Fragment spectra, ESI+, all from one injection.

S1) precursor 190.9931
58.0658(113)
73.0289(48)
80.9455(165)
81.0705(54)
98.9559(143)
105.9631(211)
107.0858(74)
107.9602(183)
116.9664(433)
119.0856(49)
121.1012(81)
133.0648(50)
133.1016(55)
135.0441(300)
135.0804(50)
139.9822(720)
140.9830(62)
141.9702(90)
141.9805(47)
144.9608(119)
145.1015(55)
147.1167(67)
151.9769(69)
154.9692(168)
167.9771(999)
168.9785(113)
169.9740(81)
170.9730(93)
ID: Reads as inorganic or metal-containing ion. Estimated probability 0.80. tR 4.1 min.

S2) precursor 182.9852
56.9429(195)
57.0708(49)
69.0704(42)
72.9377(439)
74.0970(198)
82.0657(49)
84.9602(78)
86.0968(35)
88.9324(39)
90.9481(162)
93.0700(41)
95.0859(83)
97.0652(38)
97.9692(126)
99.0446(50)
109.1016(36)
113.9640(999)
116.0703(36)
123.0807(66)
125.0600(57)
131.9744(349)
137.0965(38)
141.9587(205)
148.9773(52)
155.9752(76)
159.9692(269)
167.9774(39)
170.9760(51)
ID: Reads as inorganic or metal-containing ion. Estimated probability 0.80. tR 4.2 min.

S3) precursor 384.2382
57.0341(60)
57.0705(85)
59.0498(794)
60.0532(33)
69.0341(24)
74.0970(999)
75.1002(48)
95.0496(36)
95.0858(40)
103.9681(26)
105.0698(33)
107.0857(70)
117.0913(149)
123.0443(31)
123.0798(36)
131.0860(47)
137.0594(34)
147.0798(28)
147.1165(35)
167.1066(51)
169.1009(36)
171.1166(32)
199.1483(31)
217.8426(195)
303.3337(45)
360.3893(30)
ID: Best ion formula, uncertain: C20H34NO6+. Estimated probability 0.50. tR 4.2 min.
Peak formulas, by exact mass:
- 57.0341: C3H5O+
- 57.0705: C4H9+
- 59.0498: C3H7O+
- 74.0970: C4H12N+
- 95.0858: C7H11+
- 107.0857: C8H11+
- 117.0913: C6H13O2+
- 131.0860: C10H11+
- 167.1066: C10H15O2+

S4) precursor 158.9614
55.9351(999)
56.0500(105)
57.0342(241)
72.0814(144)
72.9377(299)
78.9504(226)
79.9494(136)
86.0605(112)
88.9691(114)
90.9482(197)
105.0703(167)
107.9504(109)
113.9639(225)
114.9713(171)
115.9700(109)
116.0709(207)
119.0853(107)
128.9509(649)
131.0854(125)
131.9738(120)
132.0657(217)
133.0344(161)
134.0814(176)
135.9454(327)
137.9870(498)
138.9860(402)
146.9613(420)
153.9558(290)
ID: Reads as inorganic or metal-containing ion. Estimated probability 0.80. tR 4.2 min.

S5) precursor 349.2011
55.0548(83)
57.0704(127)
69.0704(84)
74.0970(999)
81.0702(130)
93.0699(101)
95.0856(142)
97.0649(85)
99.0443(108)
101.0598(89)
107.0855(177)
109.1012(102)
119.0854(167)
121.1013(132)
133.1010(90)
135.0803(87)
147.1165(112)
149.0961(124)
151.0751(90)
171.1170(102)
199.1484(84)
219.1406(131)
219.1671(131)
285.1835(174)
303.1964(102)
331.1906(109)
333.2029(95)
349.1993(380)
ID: The ion is C20H29O5+. Estimated probability 0.94. tR 4.2 min.
Peak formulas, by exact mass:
- 55.0548: C4H7+
- 57.0704: C4H9+
- 69.0704: C5H9+
- 81.0702: C6H9+
- 93.0699: C7H9+
- 95.0856: C7H11+
- 97.0649: C6H9O+
- 99.0443: C5H7O2+
- 101.0598: C5H9O2+
- 107.0855: C8H11+
- 109.1012: C8H13+
- 119.0854: C9H11+
- 135.0803: C9H11O+
- 149.0961: C10H13O+
- 151.0751: C9H11O2+
- 171.1170: C13H15+
- 199.1484: C15H19+
- 303.1964: C19H27O3+
- 331.1906: C20H27O4+
- 349.1993: C20H29O5+ (precursor)

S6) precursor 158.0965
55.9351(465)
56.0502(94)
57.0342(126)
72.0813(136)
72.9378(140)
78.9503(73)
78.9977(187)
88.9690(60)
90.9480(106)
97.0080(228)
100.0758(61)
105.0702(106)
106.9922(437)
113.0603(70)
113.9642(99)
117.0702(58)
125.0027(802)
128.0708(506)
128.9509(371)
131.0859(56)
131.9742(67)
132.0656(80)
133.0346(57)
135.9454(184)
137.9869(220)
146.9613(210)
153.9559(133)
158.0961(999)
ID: Fragments with one fitting formula: 131.0859 C10H11+, 117.0702 C9H9+, 105.0702 C8H9+. No confident formula. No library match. tR 4.2 min.

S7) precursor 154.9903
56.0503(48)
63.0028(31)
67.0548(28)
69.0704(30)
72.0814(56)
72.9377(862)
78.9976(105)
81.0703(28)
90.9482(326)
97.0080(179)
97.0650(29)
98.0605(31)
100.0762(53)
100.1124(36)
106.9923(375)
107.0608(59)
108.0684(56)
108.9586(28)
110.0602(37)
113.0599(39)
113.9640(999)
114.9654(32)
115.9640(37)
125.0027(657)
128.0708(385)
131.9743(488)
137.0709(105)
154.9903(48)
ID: Probably not a sample metabolite as such: iron adduct ion, FeC4H7N2O+. Estimated probability 0.90. tR 4.2 min.

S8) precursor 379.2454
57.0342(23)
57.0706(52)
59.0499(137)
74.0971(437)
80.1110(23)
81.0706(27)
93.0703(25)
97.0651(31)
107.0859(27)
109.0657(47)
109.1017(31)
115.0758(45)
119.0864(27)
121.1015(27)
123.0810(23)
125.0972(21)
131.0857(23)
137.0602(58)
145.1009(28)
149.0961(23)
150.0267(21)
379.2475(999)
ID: Fragments with one fitting formula: 149.0961 C10H13O+, 137.0602 C8H9O2+, 131.0857 C10H11+, 123.0810 C8H11O+, 115.0758 C6H11O2+, 109.1017 C8H13+, 107.0859 C8H11+, 97.0651 C6H9O+, 93.0703 C7H9+. No confident formula. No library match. tR 4.2 min.

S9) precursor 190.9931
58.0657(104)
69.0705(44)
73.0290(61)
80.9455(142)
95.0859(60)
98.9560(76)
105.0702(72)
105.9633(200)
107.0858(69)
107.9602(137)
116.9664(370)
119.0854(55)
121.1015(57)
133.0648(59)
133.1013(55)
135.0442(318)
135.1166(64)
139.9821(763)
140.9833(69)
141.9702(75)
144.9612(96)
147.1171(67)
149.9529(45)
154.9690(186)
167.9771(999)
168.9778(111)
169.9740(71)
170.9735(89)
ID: Reads as inorganic or metal-containing ion. Estimated probability 0.80. tR 4.2 min.

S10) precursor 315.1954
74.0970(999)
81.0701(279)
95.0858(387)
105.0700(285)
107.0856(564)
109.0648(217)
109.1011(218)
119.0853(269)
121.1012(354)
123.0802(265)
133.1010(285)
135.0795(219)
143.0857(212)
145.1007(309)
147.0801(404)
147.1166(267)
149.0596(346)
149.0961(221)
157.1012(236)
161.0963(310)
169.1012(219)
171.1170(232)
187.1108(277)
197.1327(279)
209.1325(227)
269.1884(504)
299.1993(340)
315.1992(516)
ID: Fragments with one fitting formula: 171.1170 C13H15+, 169.1012 C13H13+, 157.1012 C12H13+, 149.0961 C10H13O+, 143.0857 C11H11+, 123.0802 C8H11O+, 119.0853 C9H11+, 109.1011 C8H13+, 109.0648 C7H9O+, 107.0856 C8H11+, 105.0700 C8H9+, 95.0858 C7H11+, 81.0701 C6H9+. No confident formula. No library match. tR 4.2 min.

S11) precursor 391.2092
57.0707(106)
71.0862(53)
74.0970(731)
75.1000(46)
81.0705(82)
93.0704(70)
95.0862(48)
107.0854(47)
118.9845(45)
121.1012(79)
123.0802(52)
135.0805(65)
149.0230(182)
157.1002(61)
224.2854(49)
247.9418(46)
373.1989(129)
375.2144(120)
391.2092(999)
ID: Likely formula C20H32O6 ([M+Na]+, ion C20H32NaO6+). tR 4.2 min.

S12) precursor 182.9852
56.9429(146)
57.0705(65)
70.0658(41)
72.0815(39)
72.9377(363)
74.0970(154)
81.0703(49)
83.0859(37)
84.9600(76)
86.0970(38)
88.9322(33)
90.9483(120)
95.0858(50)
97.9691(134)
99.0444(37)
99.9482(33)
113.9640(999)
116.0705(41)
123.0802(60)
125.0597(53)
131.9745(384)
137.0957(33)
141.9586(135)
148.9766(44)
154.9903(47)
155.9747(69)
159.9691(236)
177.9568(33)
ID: Reads as inorganic or metal-containing ion. Estimated probability 0.80. tR 4.2 min.

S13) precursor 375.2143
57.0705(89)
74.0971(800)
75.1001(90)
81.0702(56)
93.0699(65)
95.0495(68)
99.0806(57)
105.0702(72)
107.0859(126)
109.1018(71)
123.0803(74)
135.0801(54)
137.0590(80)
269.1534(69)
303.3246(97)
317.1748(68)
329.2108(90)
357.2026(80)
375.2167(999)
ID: The ion is C20H32NaO5+. This scan alone may not settle the call. tR 4.3 min.

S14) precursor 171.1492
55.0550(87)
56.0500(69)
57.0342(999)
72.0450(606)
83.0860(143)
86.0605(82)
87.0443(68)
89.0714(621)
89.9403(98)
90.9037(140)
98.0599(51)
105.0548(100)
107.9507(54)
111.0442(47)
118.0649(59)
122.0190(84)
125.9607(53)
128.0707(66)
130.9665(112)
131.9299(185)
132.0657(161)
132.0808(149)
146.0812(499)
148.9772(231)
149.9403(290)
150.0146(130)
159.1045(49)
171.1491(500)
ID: Likely formula C9H18N2O ([M+H]+, ion C9H19N2O+). Estimated probability 0.81. tR 4.3 min.
Peak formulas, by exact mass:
- 55.0550: C4H7+
- 56.0500: C3H6N+
- 57.0342: C3H5O+
- 72.0450: C3H6NO+
- 83.0860: C6H11+
- 86.0605: C4H8NO+
- 89.0714: C3H9N2O+
- 98.0599: C5H8NO+
- 171.1491: C9H19N2O+ (precursor)

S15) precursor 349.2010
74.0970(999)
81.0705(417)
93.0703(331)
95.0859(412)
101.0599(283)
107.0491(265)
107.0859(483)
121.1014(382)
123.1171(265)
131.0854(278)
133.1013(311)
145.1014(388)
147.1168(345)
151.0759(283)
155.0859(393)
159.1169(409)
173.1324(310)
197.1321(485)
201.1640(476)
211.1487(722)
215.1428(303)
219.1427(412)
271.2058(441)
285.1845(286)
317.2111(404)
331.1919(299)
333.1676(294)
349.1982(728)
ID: Neutral losses: H2O to 331.1919, CH2O2 + H2O to 285.1845. Fragments with one fitting formula: 173.1324 C13H17+, 155.0859 C12H11+, 151.0759 C9H11O2+, 131.0854 C10H11+, 107.0859 C8H11+, 107.0491 C7H7O+, 101.0599 C5H9O2+, 95.0859 C7H11+, 93.0703 C7H9+, 74.0970 C4H12N+. No confident formula. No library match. tR 4.3 min.

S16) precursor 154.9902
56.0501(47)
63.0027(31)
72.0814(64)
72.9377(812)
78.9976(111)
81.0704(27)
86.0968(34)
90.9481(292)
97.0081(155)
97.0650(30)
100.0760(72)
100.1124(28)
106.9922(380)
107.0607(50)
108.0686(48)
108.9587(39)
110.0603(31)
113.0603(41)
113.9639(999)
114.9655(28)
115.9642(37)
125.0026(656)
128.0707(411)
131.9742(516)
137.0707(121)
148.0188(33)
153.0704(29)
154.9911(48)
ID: Probably not a sample metabolite as such: iron adduct ion, FeC4H7N2O+. Estimated probability 0.90. tR 4.3 min.

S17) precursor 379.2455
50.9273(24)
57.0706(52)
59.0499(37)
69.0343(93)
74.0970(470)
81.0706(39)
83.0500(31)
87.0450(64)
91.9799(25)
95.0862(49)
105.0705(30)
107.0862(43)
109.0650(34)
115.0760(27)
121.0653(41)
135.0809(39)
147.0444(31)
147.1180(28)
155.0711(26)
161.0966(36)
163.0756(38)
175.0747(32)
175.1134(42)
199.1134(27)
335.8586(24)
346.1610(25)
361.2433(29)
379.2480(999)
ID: Best ion formula, uncertain: C20H36NaO5+. The call may need more than this one scan. tR 4.3 min.

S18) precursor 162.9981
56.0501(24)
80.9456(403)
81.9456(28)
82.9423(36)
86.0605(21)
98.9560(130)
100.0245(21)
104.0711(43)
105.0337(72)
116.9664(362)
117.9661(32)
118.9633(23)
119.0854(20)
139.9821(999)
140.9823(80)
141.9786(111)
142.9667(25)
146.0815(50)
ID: Reads as inorganic or metal-containing ion. Estimated probability 0.80. tR 4.3 min.

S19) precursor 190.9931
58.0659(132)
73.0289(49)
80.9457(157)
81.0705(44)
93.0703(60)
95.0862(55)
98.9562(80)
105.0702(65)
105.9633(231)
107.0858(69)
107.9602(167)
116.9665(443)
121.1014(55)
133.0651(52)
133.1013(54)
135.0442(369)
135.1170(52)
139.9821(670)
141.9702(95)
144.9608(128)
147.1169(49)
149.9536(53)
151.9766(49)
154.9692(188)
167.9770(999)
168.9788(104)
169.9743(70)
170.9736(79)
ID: Reads as inorganic or metal-containing ion. Estimated probability 0.80. tR 4.3 min.

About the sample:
Source given for the study: environmental samples
MS platform: Q Exactive HF
Preparation in this study: Soil extracts analysed by LC-MS/MS on a Q Exactive HF in positive mode.
Study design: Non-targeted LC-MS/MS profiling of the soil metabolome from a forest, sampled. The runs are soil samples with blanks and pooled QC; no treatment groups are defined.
This injection: material: forest soil; setting: forest; method: positive mode LC-MS/MS, Q Exactive HF
Project: Tuebingen Forest Soil Meta-Metabolome
Tags: Soil, Meta-Metabolome
MassIVE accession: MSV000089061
